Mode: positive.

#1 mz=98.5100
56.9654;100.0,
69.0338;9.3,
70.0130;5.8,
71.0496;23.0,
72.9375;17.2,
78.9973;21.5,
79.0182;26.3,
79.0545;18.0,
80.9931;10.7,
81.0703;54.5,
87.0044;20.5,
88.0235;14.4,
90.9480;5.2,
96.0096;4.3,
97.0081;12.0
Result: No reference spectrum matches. No formula scored well. Elutes at 62 s.

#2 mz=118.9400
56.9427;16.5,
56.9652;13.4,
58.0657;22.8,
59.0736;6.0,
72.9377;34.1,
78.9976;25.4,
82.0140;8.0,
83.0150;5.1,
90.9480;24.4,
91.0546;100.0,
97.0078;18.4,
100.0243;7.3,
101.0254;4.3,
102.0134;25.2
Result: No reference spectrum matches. No formula scored well. Elutes at 62 s.

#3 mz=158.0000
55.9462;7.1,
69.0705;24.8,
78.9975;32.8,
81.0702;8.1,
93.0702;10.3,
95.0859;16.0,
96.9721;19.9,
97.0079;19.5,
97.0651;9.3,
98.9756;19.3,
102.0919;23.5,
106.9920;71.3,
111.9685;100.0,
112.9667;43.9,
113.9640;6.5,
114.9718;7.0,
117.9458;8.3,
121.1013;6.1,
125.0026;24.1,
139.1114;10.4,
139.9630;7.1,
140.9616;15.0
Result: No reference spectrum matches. No formula scored well. Elutes at 63 s.

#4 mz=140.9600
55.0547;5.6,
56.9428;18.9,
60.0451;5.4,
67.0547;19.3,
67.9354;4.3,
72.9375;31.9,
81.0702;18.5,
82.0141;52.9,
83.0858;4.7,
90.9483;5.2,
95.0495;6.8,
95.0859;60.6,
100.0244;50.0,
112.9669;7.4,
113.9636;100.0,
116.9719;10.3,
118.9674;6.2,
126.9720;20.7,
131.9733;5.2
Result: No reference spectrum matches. No formula scored well. Elutes at 63 s.

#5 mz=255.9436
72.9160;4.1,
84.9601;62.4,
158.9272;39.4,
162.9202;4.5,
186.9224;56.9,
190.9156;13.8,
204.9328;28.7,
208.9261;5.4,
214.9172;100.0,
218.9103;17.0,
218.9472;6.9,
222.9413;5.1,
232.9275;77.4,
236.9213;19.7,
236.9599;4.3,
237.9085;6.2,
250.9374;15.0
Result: Reads as inorganic or metal-containing ion. Confidence 0.80. Elutes at 67 s.

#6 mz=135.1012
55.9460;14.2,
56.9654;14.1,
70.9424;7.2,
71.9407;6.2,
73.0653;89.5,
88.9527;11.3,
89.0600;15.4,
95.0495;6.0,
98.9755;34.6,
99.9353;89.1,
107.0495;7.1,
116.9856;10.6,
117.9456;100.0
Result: Ion formula C6H15O3+; adduct and structure open. Some main peaks are unassigned, so the spectrum may be mixed. Elutes at 75 s.

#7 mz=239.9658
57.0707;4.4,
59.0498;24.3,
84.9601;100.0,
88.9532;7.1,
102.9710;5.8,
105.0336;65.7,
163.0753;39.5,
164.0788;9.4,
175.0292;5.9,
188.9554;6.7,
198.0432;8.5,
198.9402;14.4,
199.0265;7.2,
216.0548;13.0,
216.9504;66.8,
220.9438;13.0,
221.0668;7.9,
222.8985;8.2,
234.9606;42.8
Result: Reads as inorganic or metal-containing ion. This scan alone may not settle the call. Confidence 0.78. Elutes at 75 s.

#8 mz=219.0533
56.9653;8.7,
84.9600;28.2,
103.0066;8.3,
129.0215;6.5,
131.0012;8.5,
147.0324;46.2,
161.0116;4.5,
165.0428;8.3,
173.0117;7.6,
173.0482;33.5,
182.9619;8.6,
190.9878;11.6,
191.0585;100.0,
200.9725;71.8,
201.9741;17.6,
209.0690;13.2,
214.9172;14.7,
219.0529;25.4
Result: Likely calcium adduct ion: CaC8H14NO2Na+. Confidence 0.74. Elutes at 76 s.

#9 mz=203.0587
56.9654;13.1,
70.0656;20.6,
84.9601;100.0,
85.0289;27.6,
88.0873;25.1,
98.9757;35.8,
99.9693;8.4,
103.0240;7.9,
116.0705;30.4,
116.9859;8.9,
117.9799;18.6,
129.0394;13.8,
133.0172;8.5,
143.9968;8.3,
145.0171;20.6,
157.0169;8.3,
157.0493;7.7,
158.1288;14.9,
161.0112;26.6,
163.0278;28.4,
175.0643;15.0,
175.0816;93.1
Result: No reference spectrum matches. No formula scored well. Losses from the precursor: CO to 175.0643, C3H6 to 161.0112. Fragments with one fitting formula: 116.0705 C5H10NO2+, 88.0873 C3H10N3+, 85.0289 C4H5O2+, 70.0656 C4H8N+. Possible markers: 70.0656 (proline immonium). Elutes at 76 s.

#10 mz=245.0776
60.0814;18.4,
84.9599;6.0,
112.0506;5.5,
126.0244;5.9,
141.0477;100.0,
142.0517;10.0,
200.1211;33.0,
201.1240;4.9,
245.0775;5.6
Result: Ion formula C12H14NaO4+; adduct and structure open. Another ion of the same compound would help confirm this. Some main peaks are unassigned, so the spectrum may be mixed. Elutes at 77 s.

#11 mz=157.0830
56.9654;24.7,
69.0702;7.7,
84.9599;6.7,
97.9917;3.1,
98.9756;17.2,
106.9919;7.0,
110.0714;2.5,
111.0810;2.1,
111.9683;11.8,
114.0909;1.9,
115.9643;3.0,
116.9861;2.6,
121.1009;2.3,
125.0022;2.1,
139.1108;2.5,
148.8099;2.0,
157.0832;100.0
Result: Best ion formula, uncertain: C6H14NaO3+. This scan alone may not settle the call. Elutes at 78 s.

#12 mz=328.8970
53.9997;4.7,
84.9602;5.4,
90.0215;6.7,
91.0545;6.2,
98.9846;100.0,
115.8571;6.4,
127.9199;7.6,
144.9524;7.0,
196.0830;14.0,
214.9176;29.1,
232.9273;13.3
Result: Reads as inorganic or metal-containing ion. Confidence 0.80. Elutes at 78 s.

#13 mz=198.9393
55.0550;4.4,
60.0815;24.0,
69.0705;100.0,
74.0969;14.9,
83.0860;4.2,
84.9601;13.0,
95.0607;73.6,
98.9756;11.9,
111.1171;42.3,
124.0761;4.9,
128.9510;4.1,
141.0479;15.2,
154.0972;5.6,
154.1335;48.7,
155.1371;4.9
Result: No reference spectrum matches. No formula scored well. Elutes at 79 s.

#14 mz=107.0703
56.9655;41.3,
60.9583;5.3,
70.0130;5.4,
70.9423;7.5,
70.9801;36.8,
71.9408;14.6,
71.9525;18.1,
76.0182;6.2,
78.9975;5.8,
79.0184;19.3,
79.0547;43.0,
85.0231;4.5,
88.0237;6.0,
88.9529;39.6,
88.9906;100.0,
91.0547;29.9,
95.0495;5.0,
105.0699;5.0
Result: Ion formula C4H11O3+; adduct and structure open. This scan alone may not settle the call. Some main peaks are unassigned, so the spectrum may be mixed. Elutes at 82 s.

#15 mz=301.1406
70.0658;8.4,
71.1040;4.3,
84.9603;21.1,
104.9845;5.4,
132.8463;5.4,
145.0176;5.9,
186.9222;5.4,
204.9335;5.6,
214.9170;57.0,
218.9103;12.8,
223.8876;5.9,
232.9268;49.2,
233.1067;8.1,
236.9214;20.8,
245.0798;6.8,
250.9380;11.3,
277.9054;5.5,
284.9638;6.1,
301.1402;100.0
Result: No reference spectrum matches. No formula scored well. Losses from the precursor: C4H8 to 245.0798. Fragments with one fitting formula: 70.0658 C4H8N+. Elutes at 83 s.

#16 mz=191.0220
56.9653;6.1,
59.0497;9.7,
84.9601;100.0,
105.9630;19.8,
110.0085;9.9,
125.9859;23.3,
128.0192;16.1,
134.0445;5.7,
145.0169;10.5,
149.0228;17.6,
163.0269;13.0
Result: Likely calcium adduct ion: CaC5H11O5+. Confidence 0.63. Elutes at 83 s.

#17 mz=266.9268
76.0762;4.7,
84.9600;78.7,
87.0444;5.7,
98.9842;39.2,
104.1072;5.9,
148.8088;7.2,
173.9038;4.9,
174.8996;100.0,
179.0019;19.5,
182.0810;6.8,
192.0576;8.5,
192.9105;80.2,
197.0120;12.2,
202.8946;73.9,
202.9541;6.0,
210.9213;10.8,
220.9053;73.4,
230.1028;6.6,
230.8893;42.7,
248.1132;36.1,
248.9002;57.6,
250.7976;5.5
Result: Reads as inorganic or metal-containing ion. Confidence 0.80. Elutes at 83 s.

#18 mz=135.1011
73.0653;100.0 = C4H9O+ (piece *CCOCC),
89.0600;20.5 = C4H9O2+ (C2H6O lost),
98.9756;5.1,
99.9355;8.5,
107.0493;5.7,
117.9457;10.8
Result: [M+H]+ of C6H14O3, probably 2-(2-Ethoxyethoxy)ethanol, CCOCCOCCO. Likely class: Organooxygen compounds. This scan alone may not settle the call. Confidence 0.74. Elutes at 85 s.
Chance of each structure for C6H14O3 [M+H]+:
2-(2-Ethoxyethoxy)ethanol, CCOCCOCCO 74%
none of these 26%

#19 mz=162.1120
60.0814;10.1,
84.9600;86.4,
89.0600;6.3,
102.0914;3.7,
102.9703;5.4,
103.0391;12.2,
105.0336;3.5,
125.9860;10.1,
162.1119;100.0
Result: Ion formula C7H16NO3+; adduct and structure open. Elutes at 86 s.

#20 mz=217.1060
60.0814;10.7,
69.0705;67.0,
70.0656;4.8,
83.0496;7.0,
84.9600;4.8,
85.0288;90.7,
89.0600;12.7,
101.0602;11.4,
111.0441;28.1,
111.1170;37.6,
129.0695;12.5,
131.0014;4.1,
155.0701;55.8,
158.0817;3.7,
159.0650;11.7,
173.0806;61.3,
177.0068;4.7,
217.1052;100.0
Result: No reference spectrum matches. No formula scored well. Fragments with one fitting formula: 155.0701 C8H11O3+, 129.0695 C10H9+, 111.1170 C8H15+, 111.0441 C6H7O2+, 101.0602 C5H9O2+, 89.0600 C4H9O2+, 85.0288 C4H5O2+, 83.0496 C5H7O+, 70.0656 C4H8N+, 69.0705 C5H9+, 60.0814 C3H10N+. Possible markers: 85.0288 (the acylcarnitine marker). Elutes at 87 s.

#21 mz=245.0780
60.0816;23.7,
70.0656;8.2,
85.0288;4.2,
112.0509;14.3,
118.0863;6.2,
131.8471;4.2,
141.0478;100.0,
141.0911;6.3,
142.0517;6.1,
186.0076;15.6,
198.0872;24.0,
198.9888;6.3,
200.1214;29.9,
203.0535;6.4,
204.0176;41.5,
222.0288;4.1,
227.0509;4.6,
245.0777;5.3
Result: Best ion formula, uncertain: C12H14NaO4+. Another ion of the same compound would help confirm this. Some main peaks are unassigned, so the spectrum may be mixed. Elutes at 88 s.

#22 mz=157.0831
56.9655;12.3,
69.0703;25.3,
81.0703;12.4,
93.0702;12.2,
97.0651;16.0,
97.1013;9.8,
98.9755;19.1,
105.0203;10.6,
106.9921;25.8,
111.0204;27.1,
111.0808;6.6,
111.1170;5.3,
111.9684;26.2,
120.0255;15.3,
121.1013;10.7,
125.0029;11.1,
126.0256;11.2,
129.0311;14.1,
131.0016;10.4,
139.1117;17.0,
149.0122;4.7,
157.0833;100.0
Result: Best ion formula, uncertain: C6H14NaO3+. Some main peaks are unassigned, so the spectrum may be mixed. Elutes at 88 s.

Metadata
The study covers: Bacteria, Fungi
Instrument: Q Exactive Plus
Run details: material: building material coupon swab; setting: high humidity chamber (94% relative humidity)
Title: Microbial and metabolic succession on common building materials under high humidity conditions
